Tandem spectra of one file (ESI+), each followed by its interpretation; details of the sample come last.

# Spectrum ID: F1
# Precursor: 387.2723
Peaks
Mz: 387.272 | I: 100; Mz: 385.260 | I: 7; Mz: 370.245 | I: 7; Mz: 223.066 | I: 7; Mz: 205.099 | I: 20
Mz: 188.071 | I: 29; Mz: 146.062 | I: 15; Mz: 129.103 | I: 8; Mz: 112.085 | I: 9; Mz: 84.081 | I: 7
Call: Composition C17H35N6O4+; not identified further. This scan alone may not settle the call. Retention 75 s.

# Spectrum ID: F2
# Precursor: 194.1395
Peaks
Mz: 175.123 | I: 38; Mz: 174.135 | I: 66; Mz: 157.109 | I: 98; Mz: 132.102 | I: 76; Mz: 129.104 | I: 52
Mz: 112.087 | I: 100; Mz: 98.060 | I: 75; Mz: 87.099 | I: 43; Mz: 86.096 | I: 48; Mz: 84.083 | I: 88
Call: Best ion formula, uncertain: C8H20NO4+. This scan alone may not settle the call. Retention 74 s.

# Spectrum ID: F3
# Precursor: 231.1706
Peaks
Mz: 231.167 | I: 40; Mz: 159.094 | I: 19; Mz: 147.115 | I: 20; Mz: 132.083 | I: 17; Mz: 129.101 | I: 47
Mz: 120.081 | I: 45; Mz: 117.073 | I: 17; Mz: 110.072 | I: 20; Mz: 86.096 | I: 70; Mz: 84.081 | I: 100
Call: Ion C11H23N2O3+, likely [M+H]+ of C11H22N2O3; structure open. Class: Carboxylic acids and derivatives. Retention 82 s.
Peak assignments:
- 84.081 = C5H10N+
- 86.096 = C5H12N+
- 120.081 = C8H10N+

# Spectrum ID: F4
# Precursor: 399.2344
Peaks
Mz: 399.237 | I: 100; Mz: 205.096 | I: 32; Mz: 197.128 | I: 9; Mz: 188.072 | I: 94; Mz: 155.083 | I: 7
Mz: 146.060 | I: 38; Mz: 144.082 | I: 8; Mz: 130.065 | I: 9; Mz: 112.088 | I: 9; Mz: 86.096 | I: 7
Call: [M+H]+ of C17H30N6O5; a weak lead is Pyroglutamylisoleucylarginine, CCC(C)C(NC(=O)C1CCC(=O)N1)C(=O)NC(CCCN=C(N)N)C(=O)O or something close to it. Retention 83 s.
Peak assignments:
- 86.096 = C5H12N+
- 112.088 = C5H10N3+
- 130.065 = C9H8N+
- 144.082 = C10H10N+
- 146.060 = C9H8NO+
- 188.072 = C11H10NO2+
- 399.237 = C17H31N6O5+ precursor

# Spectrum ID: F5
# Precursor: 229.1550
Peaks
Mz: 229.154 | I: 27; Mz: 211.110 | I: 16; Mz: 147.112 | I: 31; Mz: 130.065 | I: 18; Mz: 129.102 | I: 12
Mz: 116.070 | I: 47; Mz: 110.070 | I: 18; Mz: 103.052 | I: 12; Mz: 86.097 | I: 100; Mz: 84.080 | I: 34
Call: Ion C11H21N2O3+, likely [M+H]+ of C11H20N2O3; structure open. Class: Carboxylic acids and derivatives. Retention 83 s.
Peak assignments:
- 86.097 = C5H12N+
- 116.070 = C5H10NO2+
- 129.102 = C6H13N2O+
- 130.065 = C9H8N+ (loss of C2H13NO3)
- 229.154 = C11H21N2O3+ precursor

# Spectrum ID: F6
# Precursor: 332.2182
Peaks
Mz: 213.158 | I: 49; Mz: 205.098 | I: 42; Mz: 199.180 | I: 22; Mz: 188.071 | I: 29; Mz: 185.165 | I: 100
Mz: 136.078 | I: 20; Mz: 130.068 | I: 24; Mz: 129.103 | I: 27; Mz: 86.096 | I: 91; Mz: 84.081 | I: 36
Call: Ion C15H30N3O5+, likely [M+H]+ of C15H29N3O5; structure open. Class: Polypeptides. This scan alone may not settle the call. Retention 78 s.
Possible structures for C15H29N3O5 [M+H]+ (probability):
- 0.24 Ile-Val-Thr, CCC(C)C(N)C(=O)NC(C(=O)NC(C(=O)O)C(C)O)C(C)C
- 0.19 Leu-Val-Thr, CC(C)CC(N)C(=O)NC(C(=O)NC(C(=O)O)C(C)O)C(C)C
- 0.57 other
Peak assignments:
- 84.081 = C5H10N+
- 86.096 = C5H12N+
- 129.103 = C6H13N2O+
- 185.165 = C10H21N2O+
- 199.180 = C11H23N2O+

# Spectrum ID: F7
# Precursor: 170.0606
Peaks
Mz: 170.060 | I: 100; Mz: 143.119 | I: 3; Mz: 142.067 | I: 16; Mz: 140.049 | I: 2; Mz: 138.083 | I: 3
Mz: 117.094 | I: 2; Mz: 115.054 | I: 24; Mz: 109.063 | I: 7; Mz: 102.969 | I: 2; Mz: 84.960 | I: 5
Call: Composition C11H8NO+; not identified further. Retention 80 s.

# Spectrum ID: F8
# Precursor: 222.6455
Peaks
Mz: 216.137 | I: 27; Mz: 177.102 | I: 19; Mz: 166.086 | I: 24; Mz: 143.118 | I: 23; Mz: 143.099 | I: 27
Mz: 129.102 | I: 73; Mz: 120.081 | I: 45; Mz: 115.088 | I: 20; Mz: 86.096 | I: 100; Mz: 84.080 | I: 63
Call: Unassigned. Retention 78 s.

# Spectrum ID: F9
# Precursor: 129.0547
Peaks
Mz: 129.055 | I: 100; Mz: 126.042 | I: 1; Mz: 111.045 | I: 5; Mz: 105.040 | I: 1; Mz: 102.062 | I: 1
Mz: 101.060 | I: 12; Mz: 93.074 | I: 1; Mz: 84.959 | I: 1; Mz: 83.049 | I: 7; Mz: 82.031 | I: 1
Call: Ion C6H9O3+, likely [M+H]+ of C6H8O3; structure open. Retention 76 s.
Peak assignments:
- 83.049 = C5H7O+ (loss of CH2O2)
- 101.060 = C5H9O2+ (loss of CO)
- 111.045 = C6H7O2+ (loss of H2O)
- 129.055 = C6H9O3+ precursor

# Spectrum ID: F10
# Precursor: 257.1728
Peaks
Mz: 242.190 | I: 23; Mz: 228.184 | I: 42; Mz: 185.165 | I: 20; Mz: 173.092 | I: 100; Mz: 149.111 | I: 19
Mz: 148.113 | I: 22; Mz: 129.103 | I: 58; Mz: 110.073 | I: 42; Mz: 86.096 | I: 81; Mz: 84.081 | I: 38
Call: Low-mass fragments fit 148.113 C10H14N+, 86.096 C5H12N+, 84.081 C5H10N+. Commonly read as 86.096 (leucine or isoleucine immonium), 84.081 (lysine or pipecolate immonium), though other structures fit. Retention 77 s.

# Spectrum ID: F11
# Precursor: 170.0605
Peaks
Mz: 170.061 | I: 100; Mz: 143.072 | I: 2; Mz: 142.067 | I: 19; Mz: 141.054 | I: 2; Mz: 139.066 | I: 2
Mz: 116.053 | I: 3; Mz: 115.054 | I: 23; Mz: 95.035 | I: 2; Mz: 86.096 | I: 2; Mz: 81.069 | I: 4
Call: Composition C11H8NO+; not identified further. Retention 79 s.

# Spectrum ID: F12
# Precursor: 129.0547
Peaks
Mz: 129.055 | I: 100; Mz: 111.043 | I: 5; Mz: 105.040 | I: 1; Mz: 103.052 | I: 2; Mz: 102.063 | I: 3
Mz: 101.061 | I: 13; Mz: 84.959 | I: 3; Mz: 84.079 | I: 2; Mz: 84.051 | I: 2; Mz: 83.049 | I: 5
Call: Mass differences fit H2O to 111.043, CO to 101.061, CH2O2 to 83.049. Low-mass fragments fit 101.061 C5H9O2+. Retention 77 s.

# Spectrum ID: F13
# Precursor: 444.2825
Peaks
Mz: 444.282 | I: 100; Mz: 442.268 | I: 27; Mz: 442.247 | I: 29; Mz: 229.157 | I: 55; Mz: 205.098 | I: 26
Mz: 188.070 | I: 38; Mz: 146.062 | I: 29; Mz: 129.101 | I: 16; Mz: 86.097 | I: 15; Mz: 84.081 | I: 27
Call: Ion C20H38N5O6+, likely [M+H]+ of C20H37N5O6; structure open. This scan alone may not settle the call. Retention 82 s.
Peak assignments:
- 84.081 = C5H10N+
- 86.097 = C5H12N+
- 188.070 = C11H10NO2+
- 205.098 = C11H13N2O2+
- 229.157 = C14H19N3+•
- 444.282 = C20H38N5O6+ precursor

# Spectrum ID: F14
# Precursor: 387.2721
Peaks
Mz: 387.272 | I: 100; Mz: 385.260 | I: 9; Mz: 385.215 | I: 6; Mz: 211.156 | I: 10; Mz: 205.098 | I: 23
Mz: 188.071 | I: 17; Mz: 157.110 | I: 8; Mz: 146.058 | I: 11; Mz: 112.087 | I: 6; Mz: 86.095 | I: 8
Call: Ion C17H35N6O4+, likely [M+H]+ of C17H34N6O4; structure open. Class: Polypeptides. Retention 78 s.
Peak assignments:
- 112.087 = C5H10N3+
- 188.071 = C11H10NO2+
- 205.098 = C11H13N2O2+
- 211.156 = C10H19N4O+
- 387.272 = C17H35N6O4+ precursor

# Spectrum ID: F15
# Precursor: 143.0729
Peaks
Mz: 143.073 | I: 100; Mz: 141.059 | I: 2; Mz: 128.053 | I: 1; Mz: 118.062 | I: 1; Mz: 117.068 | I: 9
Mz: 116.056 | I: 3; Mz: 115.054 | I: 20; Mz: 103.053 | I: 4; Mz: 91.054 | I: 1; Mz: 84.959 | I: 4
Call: Low-mass fragments fit 115.054 C9H7+. Retention 82 s.

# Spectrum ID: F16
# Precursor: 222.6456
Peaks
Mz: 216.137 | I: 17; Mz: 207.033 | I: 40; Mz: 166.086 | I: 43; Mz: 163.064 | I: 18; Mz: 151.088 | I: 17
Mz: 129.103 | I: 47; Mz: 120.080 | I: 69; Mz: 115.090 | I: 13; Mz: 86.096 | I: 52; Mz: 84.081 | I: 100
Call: No confident match or formula. Retention 76 s.

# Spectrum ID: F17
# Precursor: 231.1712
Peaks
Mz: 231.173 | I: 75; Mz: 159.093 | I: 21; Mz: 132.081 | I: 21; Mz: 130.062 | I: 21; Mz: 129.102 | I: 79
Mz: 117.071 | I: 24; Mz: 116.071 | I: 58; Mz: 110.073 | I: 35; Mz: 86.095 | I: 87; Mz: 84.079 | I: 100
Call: Low-mass fragments fit 116.071 C5H10NO2+. Retention 81 s.

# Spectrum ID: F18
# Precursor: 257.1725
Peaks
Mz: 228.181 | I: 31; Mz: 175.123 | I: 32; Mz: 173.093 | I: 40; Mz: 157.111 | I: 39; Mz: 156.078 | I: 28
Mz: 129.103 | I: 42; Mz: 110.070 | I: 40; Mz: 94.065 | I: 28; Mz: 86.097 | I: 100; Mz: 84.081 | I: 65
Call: Low-mass fragments fit 94.065 C6H8N+, 86.097 C5H12N+, 84.081 C5H10N+. Commonly read as 86.097 (leucine or isoleucine immonium), 84.081 (lysine or pipecolate immonium), though other structures fit. Retention 75 s.

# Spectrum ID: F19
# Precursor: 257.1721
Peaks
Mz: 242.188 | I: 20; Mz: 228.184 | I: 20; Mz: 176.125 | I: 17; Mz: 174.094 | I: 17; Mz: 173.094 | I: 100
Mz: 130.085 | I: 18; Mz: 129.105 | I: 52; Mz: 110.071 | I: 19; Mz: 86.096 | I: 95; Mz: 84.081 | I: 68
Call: Low-mass fragments fit 110.071 C5H8N3+, 86.096 C5H12N+, 84.081 C5H10N+. Commonly read as 110.071 (histidine immonium), 86.096 (leucine or isoleucine immonium), 84.081 (lysine or pipecolate immonium), though other structures fit. Retention 74 s.

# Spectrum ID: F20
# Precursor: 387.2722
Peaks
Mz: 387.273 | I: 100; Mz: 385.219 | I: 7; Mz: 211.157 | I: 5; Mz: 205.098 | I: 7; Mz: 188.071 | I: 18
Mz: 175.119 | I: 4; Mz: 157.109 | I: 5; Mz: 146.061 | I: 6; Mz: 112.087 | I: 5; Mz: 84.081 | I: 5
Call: Ion C17H35N6O4+, likely [M+H]+ of C17H34N6O4; structure open. Class: Polypeptides. Retention 80 s.
Peak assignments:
- 84.081 = C5H10N+
- 112.087 = C5H10N3+
- 146.061 = C9H8NO+
- 157.109 = C6H13N4O+
- 175.119 = C6H15N4O2+
- 188.071 = C11H10NO2+
- 205.098 = C11H13N2O2+
- 387.273 = C17H35N6O4+ precursor

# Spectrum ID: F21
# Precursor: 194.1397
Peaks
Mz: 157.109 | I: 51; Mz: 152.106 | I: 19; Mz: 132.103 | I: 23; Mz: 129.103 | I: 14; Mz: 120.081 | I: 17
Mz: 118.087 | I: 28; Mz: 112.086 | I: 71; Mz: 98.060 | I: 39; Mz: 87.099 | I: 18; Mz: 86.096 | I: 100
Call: Best ion formula, uncertain: C8H20NO4+. This scan alone may not settle the call. Retention 76 s.
Peak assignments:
- 86.096 = C5H12N+
- 98.060 = C5H8NO+ (loss of C3H12O3)
- 118.087 = C5H12NO2+ (loss of C3H8O2)
- 132.103 = C6H14NO2+ (loss of C2H6O2)

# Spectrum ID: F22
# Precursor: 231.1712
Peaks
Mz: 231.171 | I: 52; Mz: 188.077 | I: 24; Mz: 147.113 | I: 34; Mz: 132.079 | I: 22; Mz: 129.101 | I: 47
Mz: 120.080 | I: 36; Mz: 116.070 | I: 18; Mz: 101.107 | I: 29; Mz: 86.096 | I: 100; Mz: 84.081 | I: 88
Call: Ion C11H23N2O3+, likely [M+H]+ of C11H22N2O3; structure open. Class: Carboxylic acids and derivatives. Retention 80 s.
Peak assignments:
- 84.081 = C5H10N+
- 86.096 = C5H12N+
- 101.107 = C5H13N2+
- 116.070 = C5H10NO2+
- 147.113 = C6H15N2O2+ (loss of C5H8O)
- 231.171 = C11H23N2O3+ precursor

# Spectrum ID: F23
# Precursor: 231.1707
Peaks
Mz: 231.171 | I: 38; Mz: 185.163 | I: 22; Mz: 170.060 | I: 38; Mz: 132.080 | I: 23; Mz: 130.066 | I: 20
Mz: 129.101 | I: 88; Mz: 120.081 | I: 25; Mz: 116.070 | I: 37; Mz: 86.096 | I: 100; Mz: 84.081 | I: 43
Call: Ion C11H23N2O3+, likely [M+H]+ of C11H22N2O3; structure open. Retention 78 s.

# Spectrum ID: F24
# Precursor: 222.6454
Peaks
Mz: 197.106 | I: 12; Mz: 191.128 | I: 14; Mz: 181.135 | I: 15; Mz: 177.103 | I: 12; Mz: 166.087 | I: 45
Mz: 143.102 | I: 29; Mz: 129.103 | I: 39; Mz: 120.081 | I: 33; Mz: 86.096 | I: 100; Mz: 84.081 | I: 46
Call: No annotation. Retention 78 s.

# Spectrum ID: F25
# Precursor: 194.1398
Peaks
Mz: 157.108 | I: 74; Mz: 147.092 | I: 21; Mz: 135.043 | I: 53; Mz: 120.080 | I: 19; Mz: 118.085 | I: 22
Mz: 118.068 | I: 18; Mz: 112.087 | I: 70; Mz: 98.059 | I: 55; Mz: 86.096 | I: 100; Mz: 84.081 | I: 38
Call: Best ion formula, uncertain: C8H20NO4+. This scan alone may not settle the call. Retention 75 s.

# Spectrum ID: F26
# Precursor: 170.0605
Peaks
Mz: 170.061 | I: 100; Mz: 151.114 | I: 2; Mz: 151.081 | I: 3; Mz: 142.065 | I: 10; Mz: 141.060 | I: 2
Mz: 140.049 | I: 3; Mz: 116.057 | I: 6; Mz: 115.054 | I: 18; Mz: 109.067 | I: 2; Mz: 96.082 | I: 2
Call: Ion C11H8NO+, likely [M+H]+ of C11H7NO; structure open. Retention 77 s.
Peak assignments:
- 115.054 = C9H7+ (loss of C2HNO)
- 140.049 = C10H6N+ (loss of CH2O)
- 142.065 = C10H8N+ (loss of CO)
- 170.061 = C11H8NO+ precursor

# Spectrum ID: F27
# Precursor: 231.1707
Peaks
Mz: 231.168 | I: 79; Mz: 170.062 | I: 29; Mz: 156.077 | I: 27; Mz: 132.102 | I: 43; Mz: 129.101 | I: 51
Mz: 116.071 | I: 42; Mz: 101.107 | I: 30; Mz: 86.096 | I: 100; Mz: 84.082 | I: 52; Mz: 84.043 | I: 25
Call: Low-mass fragments fit 116.071 C5H10NO2+, 101.107 C5H13N2+, 84.082 C5H10N+. Commonly read as 84.082 (lysine or pipecolate immonium), though other structures fit. Retention 80 s.

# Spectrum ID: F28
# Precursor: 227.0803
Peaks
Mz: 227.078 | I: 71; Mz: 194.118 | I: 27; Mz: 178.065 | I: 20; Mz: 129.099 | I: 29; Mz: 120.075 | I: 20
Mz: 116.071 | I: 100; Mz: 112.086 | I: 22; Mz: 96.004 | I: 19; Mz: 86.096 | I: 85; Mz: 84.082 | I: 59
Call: Best ion formula, uncertain: C11H12N2NaO2+. The call may need more than this one scan. Retention 83 s.

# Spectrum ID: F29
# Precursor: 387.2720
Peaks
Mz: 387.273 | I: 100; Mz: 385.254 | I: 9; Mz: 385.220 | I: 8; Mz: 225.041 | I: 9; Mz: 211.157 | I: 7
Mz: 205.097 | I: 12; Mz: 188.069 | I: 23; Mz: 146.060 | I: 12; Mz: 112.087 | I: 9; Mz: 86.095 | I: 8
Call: Ion C17H35N6O4+, likely [M+H]+ of C17H34N6O4; structure open. Class: Polypeptides. Retention 76 s.
Peak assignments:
- 112.087 = C5H10N3+
- 146.060 = C9H8NO+
- 188.069 = C9H8N4O+•
- 205.097 = C11H13N2O2+
- 387.273 = C17H35N6O4+ precursor

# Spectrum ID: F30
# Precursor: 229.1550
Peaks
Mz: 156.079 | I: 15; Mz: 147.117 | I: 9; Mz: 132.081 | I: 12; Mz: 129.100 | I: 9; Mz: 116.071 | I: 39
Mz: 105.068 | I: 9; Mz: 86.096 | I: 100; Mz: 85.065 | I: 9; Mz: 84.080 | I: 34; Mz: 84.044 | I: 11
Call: Ion C11H21N2O3+, likely [M+H]+ of C11H20N2O3; structure open. Class: Carboxylic acids and derivatives. Retention 84 s.
Peak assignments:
- 84.044 = C4H6NO+
- 84.080 = C5H10N+
- 85.065 = C5H9O+
- 86.096 = C5H12N+
- 116.071 = C5H10NO2+
- 132.081 = C9H10N+ (loss of C2H11NO3)

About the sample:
Organism or sample type: Eggerthella lenta
Acquired on: maXis
Preparation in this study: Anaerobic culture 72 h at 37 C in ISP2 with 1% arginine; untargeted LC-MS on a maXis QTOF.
Sample metadata: time: 72 h; setting: anaerobic, 37 C; medium: ISP2 with 1% arginine; strain: 14A; method: maXis
Data set: UCSF E lenta cultures of 30 isolates
